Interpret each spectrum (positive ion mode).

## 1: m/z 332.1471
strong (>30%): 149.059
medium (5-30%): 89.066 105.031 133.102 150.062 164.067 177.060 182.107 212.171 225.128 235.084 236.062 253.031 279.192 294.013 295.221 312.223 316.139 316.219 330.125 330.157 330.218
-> The ion is C18H22NO5+. This scan alone may not settle the call. Retention 236 s.

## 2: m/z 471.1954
strong (>30%): 233.077 [C11H14NaO4+] 261.108 [C13H18NaO4+]
medium (5-30%): 134.094 183.116 215.001 227.135 229.115 233.053 234.037 236.120 245.033 261.067 262.037 262.087 262.114 263.105 [C16H16NaO2+] 263.122 275.169 397.202 411.061 469.212 469.250
-> Likely formula C24H32O8 ([M+Na]+, ion C24H32NaO8+). This scan alone may not settle the call. Estimated probability 0.77. Retention 239 s.

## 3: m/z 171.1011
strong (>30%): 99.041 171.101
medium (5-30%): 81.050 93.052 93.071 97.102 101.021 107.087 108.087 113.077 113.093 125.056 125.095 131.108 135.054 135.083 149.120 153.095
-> The ion is C9H15O3+. This scan alone may not settle the call. Retention 243 s.

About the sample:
Organism or sample type: Homo sapiens
Acquired on: maXis
Method: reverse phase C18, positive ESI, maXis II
Material: skin swab
Clinical group: deceased
Treatment: decomposition of donor body outdoors
Extract: 80% methanol
Title: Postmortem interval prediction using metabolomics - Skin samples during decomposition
